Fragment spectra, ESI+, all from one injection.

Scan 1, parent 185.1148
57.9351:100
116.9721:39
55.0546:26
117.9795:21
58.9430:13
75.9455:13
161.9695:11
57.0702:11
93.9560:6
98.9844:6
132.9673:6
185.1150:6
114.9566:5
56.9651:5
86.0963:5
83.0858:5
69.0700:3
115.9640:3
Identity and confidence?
Low-mass fragments fit 57.0702 C4H9+. Retention time: 815 s.

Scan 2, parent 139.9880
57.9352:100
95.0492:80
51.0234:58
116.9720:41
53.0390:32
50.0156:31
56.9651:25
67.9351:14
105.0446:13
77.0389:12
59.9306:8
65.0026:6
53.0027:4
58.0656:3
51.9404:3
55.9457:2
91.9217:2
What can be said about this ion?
No confident match or formula. Retention time: 815 s.

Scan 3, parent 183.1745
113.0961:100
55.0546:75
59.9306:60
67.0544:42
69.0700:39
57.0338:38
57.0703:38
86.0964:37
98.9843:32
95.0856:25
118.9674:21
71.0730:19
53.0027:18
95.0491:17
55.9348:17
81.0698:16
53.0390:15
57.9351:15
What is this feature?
Low-mass fragments fit 95.0856 C7H11+, 81.0698 C6H9+, 69.0700 C5H9+, 67.0544 C5H7+, 57.0703 C4H9+, 57.0338 C3H5O+, 55.0546 C4H7+, 53.0390 C4H5+. Retention time: 816 s.

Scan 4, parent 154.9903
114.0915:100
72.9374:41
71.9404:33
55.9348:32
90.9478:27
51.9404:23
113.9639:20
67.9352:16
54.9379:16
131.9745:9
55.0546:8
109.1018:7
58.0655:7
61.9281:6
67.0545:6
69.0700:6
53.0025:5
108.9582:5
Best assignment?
Likely inorganic or metal-containing ion. Retention time: 816 s.

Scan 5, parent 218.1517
95.0493:100 <C6H7O+>
51.0234:94 <C4H3+>
50.0156:60 <C4H2+•>
53.0390:58 <C4H5+>
218.1522:43 <C12H21NNaO+ precursor>
96.0525:40
52.0267:33
57.0703:29 <C4H9+>
161.0262:26
143.9997:25
51.0188:22
141.0005:21
54.0424:20
105.0450:12
160.0232:10
142.9961:10
57.9352:10
91.9237:9
Annotation?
Likely formula C12H21NO ([M+Na]+, ion C12H21NNaO+). Another ion of the same compound would help confirm this. Retention time: 818 s.

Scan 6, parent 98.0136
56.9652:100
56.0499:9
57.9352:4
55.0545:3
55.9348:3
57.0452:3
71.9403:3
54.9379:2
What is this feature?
Likely inorganic or metal-containing ion. Retention time: 818 s.

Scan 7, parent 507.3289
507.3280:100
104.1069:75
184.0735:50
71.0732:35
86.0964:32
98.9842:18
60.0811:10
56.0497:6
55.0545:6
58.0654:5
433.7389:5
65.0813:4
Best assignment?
Low-mass fragments fit 104.1069 C5H14NO+, 86.0964 C5H12N+, 60.0811 C3H10N+, 58.0654 C3H8N+, 56.0497 C3H6N+, 55.0545 C4H7+. Possible markers: 104.1069 (choline). Retention time: 819 s.

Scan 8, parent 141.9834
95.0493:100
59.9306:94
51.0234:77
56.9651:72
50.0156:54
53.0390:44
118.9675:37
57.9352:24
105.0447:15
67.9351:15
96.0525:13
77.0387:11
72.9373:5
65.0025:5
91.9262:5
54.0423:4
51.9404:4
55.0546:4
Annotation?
No annotation. Retention time: 819 s.

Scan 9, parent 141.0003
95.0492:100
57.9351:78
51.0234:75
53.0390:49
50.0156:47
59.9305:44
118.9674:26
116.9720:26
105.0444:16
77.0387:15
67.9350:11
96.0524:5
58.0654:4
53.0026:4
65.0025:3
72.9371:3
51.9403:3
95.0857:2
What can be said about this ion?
The ion is C6H5O2S+. Some main peaks are unassigned, so the spectrum may be mixed. Retention time: 820 s.

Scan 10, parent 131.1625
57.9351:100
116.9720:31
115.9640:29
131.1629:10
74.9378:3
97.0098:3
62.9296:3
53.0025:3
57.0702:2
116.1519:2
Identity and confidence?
Likely inorganic or metal-containing ion. Retention time: 820 s.

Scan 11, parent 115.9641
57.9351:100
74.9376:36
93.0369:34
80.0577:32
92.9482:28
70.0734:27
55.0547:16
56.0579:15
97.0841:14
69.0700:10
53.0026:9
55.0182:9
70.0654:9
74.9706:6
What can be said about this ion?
Probably not a sample metabolite as such: nickel adduct ion, NiC2H4NO+. Retention time: 820 s.

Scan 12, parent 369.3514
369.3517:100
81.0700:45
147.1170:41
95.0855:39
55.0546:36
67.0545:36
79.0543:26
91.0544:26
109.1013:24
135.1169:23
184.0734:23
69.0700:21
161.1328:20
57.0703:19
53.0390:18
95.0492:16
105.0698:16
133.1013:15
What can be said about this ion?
Low-mass fragments fit 161.1328 C12H17+, 147.1170 C11H15+, 135.1169 C10H15+, 133.1013 C10H13+, 109.1013 C8H13+, 105.0698 C8H9+, 95.0855 C7H11+, 95.0492 C6H7O+, 91.0544 C7H7+, 81.0700 C6H9+, 79.0543 C6H7+, 69.0700 C5H9+, 67.0545 C5H7+, 57.0703 C4H9+, 55.0546 C4H7+, 53.0390 C4H5+. Possible markers: 91.0544 (benzyl or tropylium). Retention time: 821 s.

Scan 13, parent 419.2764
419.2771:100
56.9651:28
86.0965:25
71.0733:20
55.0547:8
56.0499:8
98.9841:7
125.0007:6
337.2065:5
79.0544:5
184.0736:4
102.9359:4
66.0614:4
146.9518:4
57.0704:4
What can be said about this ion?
Low-mass fragments fit 86.0965 C5H12N+, 79.0544 C6H7+, 57.0704 C4H9+, 56.0499 C3H6N+, 55.0547 C4H7+. Retention time: 821 s.

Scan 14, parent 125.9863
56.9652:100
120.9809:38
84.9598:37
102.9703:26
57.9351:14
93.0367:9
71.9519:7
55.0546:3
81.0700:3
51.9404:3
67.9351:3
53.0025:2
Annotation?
Likely inorganic or metal-containing ion. Retention time: 822 s.

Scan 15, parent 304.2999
91.0543:100 <C7H7+>
58.0655:60 <C3H8N+>
304.3000:54 <C21H38N+ precursor>
65.0388:40 <C5H5+>
56.9651:9
212.2376:5 <C14H30N+>
104.1073:3
63.0232:3
92.0575:3
60.0812:3
222.9638:2
55.0546:2
82.0772:2
What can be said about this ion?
Likely Benzododecinium, CCCCCCCCCCCC[N+](C)(C)Cc1ccccc1 or a close isomer (C21H38N, [M]+). Likely class: Benzene and substituted derivatives. Retention time: 823 s.
Structure candidates for C21H38N [M]+, most likely first: 0.89 Benzododecinium, CCCCCCCCCCCC[N+](C)(C)Cc1ccccc1 | 0.11 something else

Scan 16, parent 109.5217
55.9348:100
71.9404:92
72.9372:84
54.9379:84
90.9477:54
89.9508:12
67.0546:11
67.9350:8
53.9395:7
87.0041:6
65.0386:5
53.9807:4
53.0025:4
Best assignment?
Likely inorganic or metal-containing ion. Retention time: 823 s.

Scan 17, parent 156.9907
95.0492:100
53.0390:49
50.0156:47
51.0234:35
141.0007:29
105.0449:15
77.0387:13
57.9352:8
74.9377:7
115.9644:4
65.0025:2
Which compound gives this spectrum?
Unassigned. Retention time: 824 s.

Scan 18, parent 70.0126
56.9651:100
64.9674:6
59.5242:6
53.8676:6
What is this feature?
Likely inorganic or metal-containing ion. This scan alone may not settle the call. Retention time: 824 s.

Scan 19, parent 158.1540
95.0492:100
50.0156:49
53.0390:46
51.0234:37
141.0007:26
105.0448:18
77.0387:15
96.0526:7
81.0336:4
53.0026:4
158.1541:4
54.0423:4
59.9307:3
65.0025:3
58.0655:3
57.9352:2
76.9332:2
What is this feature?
Tentative composition C9H20NO+. This spectrum alone may not be enough to confirm it. Retention time: 824 s.

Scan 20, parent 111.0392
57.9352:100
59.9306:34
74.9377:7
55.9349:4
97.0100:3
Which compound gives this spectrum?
Likely inorganic or metal-containing ion. Retention time: 824 s.

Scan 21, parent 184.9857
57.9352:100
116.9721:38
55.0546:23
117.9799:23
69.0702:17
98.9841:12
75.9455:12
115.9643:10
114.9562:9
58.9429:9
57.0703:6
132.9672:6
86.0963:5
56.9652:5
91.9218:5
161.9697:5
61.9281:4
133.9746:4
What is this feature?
Likely inorganic or metal-containing ion. Retention time: 824 s.

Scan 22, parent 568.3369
104.1071:100 <C5H14NO+>
568.3375:24 <C28H52NNaO7P+ precursor>
86.0965:19 <C5H12N+>
509.2643:16 <C25H43NaO7P+>
71.0731:12
60.0811:12 <C3H10N+>
146.9818:10 <C2H5NaO4P+>
510.2658:5
105.1104:5
67.0544:4 <C5H7+>
56.0498:2
Best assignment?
Tentatively the lipid LPC 20:3 (C28H52NO7P, [M+Na]+). Retention time: 824 s.

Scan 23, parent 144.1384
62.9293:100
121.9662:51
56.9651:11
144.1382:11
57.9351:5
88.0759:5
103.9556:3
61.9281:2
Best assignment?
The ion is C8H18NO+. This scan alone may not settle the call. Some main peaks are unassigned, so the spectrum may be mixed. Retention time: 826 s.

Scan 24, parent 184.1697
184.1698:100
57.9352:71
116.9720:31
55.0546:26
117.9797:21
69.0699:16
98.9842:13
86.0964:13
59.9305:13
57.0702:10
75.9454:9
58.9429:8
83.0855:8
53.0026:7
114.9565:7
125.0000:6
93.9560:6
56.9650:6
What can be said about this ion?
Tentative composition C11H22NO+. Retention time: 827 s.

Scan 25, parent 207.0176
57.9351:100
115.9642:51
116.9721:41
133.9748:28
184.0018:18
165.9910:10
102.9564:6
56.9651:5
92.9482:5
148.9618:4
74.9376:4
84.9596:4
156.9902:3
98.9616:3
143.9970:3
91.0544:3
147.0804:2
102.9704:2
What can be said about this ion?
Likely inorganic or metal-containing ion. Retention time: 827 s.

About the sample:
Organism: Homo sapiens
Acquired on: Q Exactive
Run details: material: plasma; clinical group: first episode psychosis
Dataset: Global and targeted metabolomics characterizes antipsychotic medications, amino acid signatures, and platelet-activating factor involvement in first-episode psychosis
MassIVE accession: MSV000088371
